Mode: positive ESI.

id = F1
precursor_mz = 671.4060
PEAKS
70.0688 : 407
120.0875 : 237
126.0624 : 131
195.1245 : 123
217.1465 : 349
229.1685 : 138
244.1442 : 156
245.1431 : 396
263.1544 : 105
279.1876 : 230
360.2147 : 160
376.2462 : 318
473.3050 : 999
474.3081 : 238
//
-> Tentative composition C35H55N6O7+. This scan alone may not settle the call. Elutes at 360 s.
Peak formulas, by exact mass: 279.1876 = C19H23N2+; 263.1544 = C18H19N2+; 244.1442 = C14H18N3O+; 195.1245 = C9H15N4O+
Structure candidates for C35H54N6O7 [M+H]+, most likely first: CC(C)CC(NC(=O)C(Cc1ccccc1)NC(=O)C1CCCN1C(=O)C1CCCN1C(=O)C(NC(=O)C(N)C(C)C)C(C)C)C(=O)O 20%; CCC(C)C(NC(=O)C(Cc1ccccc1)NC(=O)C1CCCN1C(=O)C1CCCN1C(=O)C(NC(=O)C(N)C(C)C)C(C)C)C(=O)O (in silico) 4%; something else 76%

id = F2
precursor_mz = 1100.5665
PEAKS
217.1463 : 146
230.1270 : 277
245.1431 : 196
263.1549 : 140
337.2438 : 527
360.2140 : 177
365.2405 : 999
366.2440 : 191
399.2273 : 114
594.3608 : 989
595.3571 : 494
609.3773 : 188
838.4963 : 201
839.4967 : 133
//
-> C55H78N11O13+; most likely C55H77N11O13 as [M+H]+. No structure assigned. This scan alone may not settle the call. Elutes at 361 s.
Structure candidates for C55H77N11O13 [M+H]+, most likely first: CCC(C)C(NC(=O)C1CCCN1C(=O)CNC(=O)C1CCCN1C(=O)C(Cc1ccccc1)NC(=O)C1CCCN1C(=O)C(Cc1ccc(O)cc1)NC(=O)C(N)C(C)C)C(=O)N1CCCC1C(=O)NC(CC(N)=O)C(=O)O 42%; something else 58%

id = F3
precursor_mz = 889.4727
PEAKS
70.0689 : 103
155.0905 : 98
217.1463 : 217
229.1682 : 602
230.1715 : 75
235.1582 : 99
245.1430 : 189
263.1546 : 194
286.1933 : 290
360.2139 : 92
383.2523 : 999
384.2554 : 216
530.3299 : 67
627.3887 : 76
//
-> C46H65N8O10+; most likely C46H64N8O10 as [M+H]+. No structure assigned. This scan alone may not settle the call. Elutes at 363 s.
Peak formulas, by exact mass: 263.1546 = C18H19N2+
Structure candidates for C46H64N8O10 [M+H]+, most likely first: CCC(C)C(NC(=O)C1CCCN1C(=O)CNC(=O)C1CCCN1C(=O)C(Cc1ccccc1)NC(=O)C1CCCN1C(=O)C(Cc1ccc(O)cc1)NC(=O)C(N)C(C)C)C(=O)O 28%; something else 72%

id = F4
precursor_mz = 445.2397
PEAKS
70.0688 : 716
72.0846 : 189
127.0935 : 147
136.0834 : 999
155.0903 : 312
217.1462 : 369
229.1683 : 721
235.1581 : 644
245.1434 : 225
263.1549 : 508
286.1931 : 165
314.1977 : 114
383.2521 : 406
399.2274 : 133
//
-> Tentative composition C18H33N6O7+. The call may need more than this one scan. Elutes at 363 s.
Peak formulas, by exact mass: 286.1931 = C17H24N3O+ loss of CH9N3O6

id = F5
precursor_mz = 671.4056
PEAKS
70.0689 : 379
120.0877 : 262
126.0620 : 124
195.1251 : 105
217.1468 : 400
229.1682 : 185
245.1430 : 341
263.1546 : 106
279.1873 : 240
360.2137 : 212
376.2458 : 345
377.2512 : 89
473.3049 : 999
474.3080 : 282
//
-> Tentative composition C35H55N6O7+. This scan alone may not settle the call. Elutes at 363 s.
Peak formulas, by exact mass: 279.1873 = C19H23N2+; 263.1546 = C18H19N2+
Structure candidates for C35H54N6O7 [M+H]+, most likely first: CC(C)CC(NC(=O)C(Cc1ccccc1)NC(=O)C1CCCN1C(=O)C1CCCN1C(=O)C(NC(=O)C(N)C(C)C)C(C)C)C(=O)O 36%; CCC(C)C(NC(=O)C(Cc1ccccc1)NC(=O)C1CCCN1C(=O)C1CCCN1C(=O)C(NC(=O)C(N)C(C)C)C(C)C)C(=O)O (in silico) 3%; something else 61%

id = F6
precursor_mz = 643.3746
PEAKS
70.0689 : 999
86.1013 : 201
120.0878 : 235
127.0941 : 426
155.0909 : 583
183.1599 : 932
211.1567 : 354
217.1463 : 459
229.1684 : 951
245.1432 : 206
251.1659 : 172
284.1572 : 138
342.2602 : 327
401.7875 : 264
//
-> Tentative composition C33H51N6O7+. This scan alone may not settle the call. Elutes at 364 s.
Peak formulas, by exact mass: 284.1572 = C8H22N5O6+

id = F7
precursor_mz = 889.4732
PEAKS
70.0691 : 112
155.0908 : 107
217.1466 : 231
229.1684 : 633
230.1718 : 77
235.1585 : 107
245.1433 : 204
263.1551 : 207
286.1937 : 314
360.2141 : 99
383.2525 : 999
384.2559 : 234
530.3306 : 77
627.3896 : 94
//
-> C46H65N8O10+; most likely C46H64N8O10 as [M+H]+. No structure assigned. This scan alone may not settle the call. Elutes at 364 s.
Structure candidates for C46H64N8O10 [M+H]+, most likely first: CCC(C)C(NC(=O)C1CCCN1C(=O)CNC(=O)C1CCCN1C(=O)C(Cc1ccccc1)NC(=O)C1CCCN1C(=O)C(Cc1ccc(O)cc1)NC(=O)C(N)C(C)C)C(=O)O 28%; something else 72%

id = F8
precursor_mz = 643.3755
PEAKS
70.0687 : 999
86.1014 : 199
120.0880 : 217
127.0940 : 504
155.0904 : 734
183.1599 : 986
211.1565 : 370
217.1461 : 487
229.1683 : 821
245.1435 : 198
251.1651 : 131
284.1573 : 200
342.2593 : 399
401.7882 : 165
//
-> Tentative composition C33H51N6O7+. This scan alone may not settle the call. Elutes at 365 s.
Peak formulas, by exact mass: 284.1573 = C8H22N5O6+; 251.1651 = C15H23O3+

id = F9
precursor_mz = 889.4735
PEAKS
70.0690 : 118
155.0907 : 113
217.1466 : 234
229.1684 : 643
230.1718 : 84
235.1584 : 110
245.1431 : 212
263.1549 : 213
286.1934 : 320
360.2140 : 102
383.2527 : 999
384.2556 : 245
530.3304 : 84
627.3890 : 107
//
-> Tentative composition C46H65N8O10+. This scan alone may not settle the call. Elutes at 366 s.
Structure candidates for C46H64N8O10 [M+H]+, most likely first: CCC(C)C(NC(=O)C1CCCN1C(=O)CNC(=O)C1CCCN1C(=O)C(Cc1ccccc1)NC(=O)C1CCCN1C(=O)C(Cc1ccc(O)cc1)NC(=O)C(N)C(C)C)C(=O)O 21%; something else 79%

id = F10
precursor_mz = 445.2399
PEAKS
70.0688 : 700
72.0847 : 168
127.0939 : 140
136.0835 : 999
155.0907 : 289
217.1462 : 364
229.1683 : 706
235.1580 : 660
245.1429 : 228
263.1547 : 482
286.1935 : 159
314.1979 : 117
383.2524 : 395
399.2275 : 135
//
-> Tentative composition C18H33N6O7+. The call may need more than this one scan. Elutes at 366 s.
Peak formulas, by exact mass: 286.1935 = C17H24N3O+ loss of CH9N3O6

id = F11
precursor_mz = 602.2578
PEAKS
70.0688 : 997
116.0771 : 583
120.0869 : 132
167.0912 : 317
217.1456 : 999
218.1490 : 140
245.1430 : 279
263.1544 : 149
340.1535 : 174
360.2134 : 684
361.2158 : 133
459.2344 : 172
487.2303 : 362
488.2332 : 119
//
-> Tentative composition C29H40N5O7S+. This scan alone may not settle the call. Elutes at 375 s.
Peak formulas, by exact mass: 245.1430 = C10H21N4OS+; 217.1456 = C12H17N4+

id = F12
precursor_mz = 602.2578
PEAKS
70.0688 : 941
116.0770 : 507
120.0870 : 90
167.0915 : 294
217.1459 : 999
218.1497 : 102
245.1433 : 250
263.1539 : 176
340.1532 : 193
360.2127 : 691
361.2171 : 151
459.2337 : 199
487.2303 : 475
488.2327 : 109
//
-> C29H40N5O7S+; most likely C29H39N5O7S as [M+H]+. No structure assigned. This scan alone may not settle the call. Elutes at 376 s.
Peak formulas, by exact mass: 245.1433 = C10H21N4OS+
Structure candidates for C29H39N5O7S [M+H]+, most likely first: CSCCC(NC(=O)C1CCC(=O)N1)C(=O)N1CCCC1C(=O)NC(Cc1ccccc1)C(=O)N1CCCC1C(=O)O (in silico) 12%; something else 88%

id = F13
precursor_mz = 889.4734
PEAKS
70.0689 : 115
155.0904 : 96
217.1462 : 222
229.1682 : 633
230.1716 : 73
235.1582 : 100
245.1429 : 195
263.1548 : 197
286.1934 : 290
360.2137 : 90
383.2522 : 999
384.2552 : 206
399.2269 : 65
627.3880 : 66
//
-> C46H65N8O10+; most likely C46H64N8O10 as [M+H]+. No structure assigned. This scan alone may not settle the call. Elutes at 379 s.
Structure candidates for C46H64N8O10 [M+H]+, most likely first: CCC(C)C(NC(=O)C1CCCN1C(=O)CNC(=O)C1CCCN1C(=O)C(Cc1ccccc1)NC(=O)C1CCCN1C(=O)C(Cc1ccc(O)cc1)NC(=O)C(N)C(C)C)C(=O)O 28%; something else 72%

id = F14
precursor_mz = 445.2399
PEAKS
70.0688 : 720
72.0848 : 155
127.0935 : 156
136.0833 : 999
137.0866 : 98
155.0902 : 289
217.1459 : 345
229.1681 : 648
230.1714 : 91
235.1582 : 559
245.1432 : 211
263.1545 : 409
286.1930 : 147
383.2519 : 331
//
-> Tentative composition C18H33N6O7+. The call may need more than this one scan. Elutes at 379 s.
Peak formulas, by exact mass: 286.1930 = C17H24N3O+ loss of CH9N3O6

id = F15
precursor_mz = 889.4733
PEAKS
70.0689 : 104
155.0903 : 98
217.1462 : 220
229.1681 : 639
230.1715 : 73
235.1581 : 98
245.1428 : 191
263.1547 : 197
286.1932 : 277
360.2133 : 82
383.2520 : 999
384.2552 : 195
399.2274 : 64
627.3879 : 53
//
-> Tentative composition C46H65N8O10+. This scan alone may not settle the call. Elutes at 380 s.
Peak formulas, by exact mass: 263.1547 = C18H19N2+
Structure candidates for C46H64N8O10 [M+H]+, most likely first: CCC(C)C(NC(=O)C1CCCN1C(=O)CNC(=O)C1CCCN1C(=O)C(Cc1ccccc1)NC(=O)C1CCCN1C(=O)C(Cc1ccc(O)cc1)NC(=O)C(N)C(C)C)C(=O)O 24%; something else 76%

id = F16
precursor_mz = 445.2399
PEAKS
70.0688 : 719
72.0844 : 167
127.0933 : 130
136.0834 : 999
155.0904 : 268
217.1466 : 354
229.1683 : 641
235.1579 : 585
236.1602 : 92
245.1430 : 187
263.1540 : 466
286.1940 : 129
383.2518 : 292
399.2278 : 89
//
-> Tentative composition C18H33N6O7+. The call may need more than this one scan. Elutes at 380 s.

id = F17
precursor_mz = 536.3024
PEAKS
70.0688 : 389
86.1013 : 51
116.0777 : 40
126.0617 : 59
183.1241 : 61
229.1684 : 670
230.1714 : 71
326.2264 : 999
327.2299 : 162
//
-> C26H42N5O7+; most likely C26H41N5O7 as [M+H]+. No structure assigned. This scan alone may not settle the call. Elutes at 381 s.
Peak formulas, by exact mass: 326.2264 = C13H32N3O6+; 183.1241 = C8H15N4O+

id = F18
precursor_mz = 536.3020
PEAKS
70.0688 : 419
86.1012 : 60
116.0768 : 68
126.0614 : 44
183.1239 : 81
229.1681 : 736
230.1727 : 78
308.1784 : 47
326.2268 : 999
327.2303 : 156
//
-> Tentative composition C26H42N5O7+. This scan alone may not settle the call. Elutes at 383 s.
Peak formulas, by exact mass: 326.2268 = C13H32N3O6+; 308.1784 = C12H26N3O6+; 183.1239 = C8H15N4O+

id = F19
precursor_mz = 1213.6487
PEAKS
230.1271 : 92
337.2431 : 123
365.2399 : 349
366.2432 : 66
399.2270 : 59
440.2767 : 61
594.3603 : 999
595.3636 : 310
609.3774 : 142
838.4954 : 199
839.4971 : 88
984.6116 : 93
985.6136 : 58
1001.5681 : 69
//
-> Tentative composition C61H89N12O14+. This scan alone may not settle the call. Elutes at 388 s.

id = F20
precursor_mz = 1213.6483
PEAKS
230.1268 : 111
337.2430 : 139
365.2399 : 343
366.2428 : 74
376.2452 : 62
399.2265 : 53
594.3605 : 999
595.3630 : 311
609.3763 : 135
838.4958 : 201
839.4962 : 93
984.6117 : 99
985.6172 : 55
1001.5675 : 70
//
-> Tentative composition C61H89N12O14+. This scan alone may not settle the call. Elutes at 389 s.

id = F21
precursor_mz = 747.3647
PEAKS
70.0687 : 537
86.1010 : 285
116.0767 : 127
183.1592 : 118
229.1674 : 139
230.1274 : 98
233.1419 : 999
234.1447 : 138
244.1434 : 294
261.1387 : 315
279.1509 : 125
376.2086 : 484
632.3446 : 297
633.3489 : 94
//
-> C39H51N6O9+; most likely C39H50N6O9 as [M+H]+. No structure assigned. This scan alone may not settle the call. Elutes at 389 s.
Peak formulas, by exact mass: 632.3446 = C35H46N5O6+ loss of C4H5NO3; 279.1509 = C18H19N2O+; 261.1387 = C18H17N2+; 244.1434 = C14H18N3O+; 230.1274 = C13H16N3O+
Structure candidates for C39H50N6O9 [M+H]+, most likely first: CC(C)CC(NC(=O)C(Cc1ccccc1)NC(=O)C1CCC(=O)N1)C(=O)N1CCCC1C(=O)NC(Cc1ccc(O)cc1)C(=O)N1CCCC1C(=O)O (in silico) 11%; something else 89%

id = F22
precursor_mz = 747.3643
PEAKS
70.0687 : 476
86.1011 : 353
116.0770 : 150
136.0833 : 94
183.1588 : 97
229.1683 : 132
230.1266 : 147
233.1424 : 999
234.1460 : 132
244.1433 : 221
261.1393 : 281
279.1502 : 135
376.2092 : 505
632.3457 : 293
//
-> Tentative composition C39H51N6O9+. This scan alone may not settle the call. Elutes at 391 s.
Peak formulas, by exact mass: 632.3457 = C35H46N5O6+ loss of C4H5NO3; 279.1502 = C18H19N2O+; 261.1393 = C18H17N2+; 244.1433 = C14H18N3O+

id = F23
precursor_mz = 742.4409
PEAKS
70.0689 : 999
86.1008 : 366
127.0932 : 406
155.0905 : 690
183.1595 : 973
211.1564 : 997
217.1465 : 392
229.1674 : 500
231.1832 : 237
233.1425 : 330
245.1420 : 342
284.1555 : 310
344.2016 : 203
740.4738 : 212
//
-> Tentative composition C39H60N5O9+. This scan alone may not settle the call. Elutes at 393 s.
Peak formulas, by exact mass: 284.1555 = C8H22N5O6+

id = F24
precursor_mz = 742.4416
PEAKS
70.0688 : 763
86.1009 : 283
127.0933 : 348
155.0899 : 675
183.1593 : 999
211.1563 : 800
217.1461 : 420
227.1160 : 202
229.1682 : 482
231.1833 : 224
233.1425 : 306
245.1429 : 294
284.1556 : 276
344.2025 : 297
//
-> Tentative composition C38H60N7O8+. This scan alone may not settle the call. Elutes at 396 s.
Peak formulas, by exact mass: 284.1556 = C8H22N5O6+
Structure candidates for C38H59N7O8 [M+H]+, most likely first: CCC(C)C(NC(=O)C(NC(=O)C1CCCN1C(=O)C(Cc1ccccc1)NC(=O)C1CCCN1C(=O)CN)C(C)CC)C(=O)NC(C(=O)O)C(C)C 14%; CCC(C)C(NC(=O)C1CCCN1C(=O)C(Cc1ccccc1)NC(=O)C1CCCN1C(=O)CN)C(=O)NC(CC(C)C)C(=O)NC(C(=O)O)C(C)C 5%; something else 81%

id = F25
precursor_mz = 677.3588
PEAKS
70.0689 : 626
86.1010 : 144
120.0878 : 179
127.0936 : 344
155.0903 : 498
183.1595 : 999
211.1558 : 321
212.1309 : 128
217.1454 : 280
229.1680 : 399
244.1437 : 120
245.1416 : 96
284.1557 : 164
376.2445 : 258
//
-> Tentative composition C36H49N6O7+. This scan alone may not settle the call. Elutes at 397 s.
Peak formulas, by exact mass: 284.1557 = C8H22N5O6+; 244.1437 = C14H18N3O+; 217.1454 = C12H17N4+; 211.1558 = C10H19N4O+
Structure candidates for C36H48N6O7 [M+H]+, most likely first: CC(C)CC(NC(=O)C1CCCN1C(=O)C(Cc1ccccc1)NC(=O)C1CCCN1C(=O)CN)C(=O)NC(Cc1ccccc1)C(=O)O (in silico) 7%; CCC(C)C(NC(=O)C1CCCN1C(=O)C(Cc1ccccc1)NC(=O)C1CCCN1C(=O)CN)C(=O)NC(Cc1ccccc1)C(=O)O (in silico) 3%; something else 90%

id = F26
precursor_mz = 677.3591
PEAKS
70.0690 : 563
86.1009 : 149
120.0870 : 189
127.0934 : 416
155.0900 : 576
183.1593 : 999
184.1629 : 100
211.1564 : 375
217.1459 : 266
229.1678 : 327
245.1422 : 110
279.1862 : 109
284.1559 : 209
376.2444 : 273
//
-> C36H49N6O7+; most likely C36H48N6O7 as [M+H]+. No structure assigned. Likely class: Polypeptides. This scan alone may not settle the call. Elutes at 399 s.
Peak formulas, by exact mass: 284.1559 = C8H22N5O6+; 279.1862 = C19H23N2+
Structure candidates for C36H48N6O7 [M+H]+, most likely first: CC(C)CC(NC(=O)C1CCCN1C(=O)C(Cc1ccccc1)NC(=O)C1CCCN1C(=O)CN)C(=O)NC(Cc1ccccc1)C(=O)O (in silico) 8%; CCC(C)C(NC(=O)C1CCCN1C(=O)C(Cc1ccccc1)NC(=O)C1CCCN1C(=O)CN)C(=O)NC(Cc1ccccc1)C(=O)O (in silico) 3%; something else 89%

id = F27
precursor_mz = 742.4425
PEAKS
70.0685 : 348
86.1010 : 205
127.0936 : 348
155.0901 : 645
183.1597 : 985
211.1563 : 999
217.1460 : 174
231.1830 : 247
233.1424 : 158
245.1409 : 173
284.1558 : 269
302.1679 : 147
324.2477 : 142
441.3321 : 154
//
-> Tentative composition C38H60N7O8+. This scan alone may not settle the call. Elutes at 400 s.
Peak formulas, by exact mass: 284.1558 = C8H22N5O6+
Structure candidates for C38H59N7O8 [M+H]+, most likely first: CCC(C)C(NC(=O)C(NC(=O)C1CCCN1C(=O)C(Cc1ccccc1)NC(=O)C1CCCN1C(=O)CN)C(C)CC)C(=O)NC(C(=O)O)C(C)C 12%; CCC(C)C(NC(=O)C1CCCN1C(=O)C(Cc1ccccc1)NC(=O)C1CCCN1C(=O)CN)C(=O)NC(CC(C)C)C(=O)NC(C(=O)O)C(C)C 4%; something else 84%

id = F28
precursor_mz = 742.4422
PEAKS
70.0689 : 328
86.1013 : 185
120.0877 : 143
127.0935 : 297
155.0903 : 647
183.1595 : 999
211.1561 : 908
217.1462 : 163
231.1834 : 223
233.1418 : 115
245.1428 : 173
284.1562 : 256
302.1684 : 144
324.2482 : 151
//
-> Tentative composition C38H60N7O8+. This scan alone may not settle the call. Elutes at 402 s.
Peak formulas, by exact mass: 284.1562 = C8H22N5O6+; 231.1834 = C15H23N2+; 211.1561 = C10H19N4O+
Structure candidates for C38H59N7O8 [M+H]+, most likely first: CCC(C)C(NC(=O)C(NC(=O)C1CCCN1C(=O)C(Cc1ccccc1)NC(=O)C1CCCN1C(=O)CN)C(C)CC)C(=O)NC(C(=O)O)C(C)C 14%; CCC(C)C(NC(=O)C1CCCN1C(=O)C(Cc1ccccc1)NC(=O)C1CCCN1C(=O)CN)C(=O)NC(CC(C)C)C(=O)NC(C(=O)O)C(C)C 5%; something else 81%

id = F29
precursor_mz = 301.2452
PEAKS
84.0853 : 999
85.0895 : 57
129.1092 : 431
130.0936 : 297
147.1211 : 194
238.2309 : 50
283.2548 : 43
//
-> Tentative composition C16H33N2O3+. This scan alone may not settle the call. Some main peaks are unassigned, so the spectrum may be mixed. Elutes at 402 s.

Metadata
Organism: Burkholderia
Acquired on: impact
Genotype: hmgA variant
Extract: solid-phase extraction
Medium: LB
Time: 48 h
Strain: Burkholderia cenocepacia J2315 hmgA variant
Dataset: Burkholderia trimethoprim LB
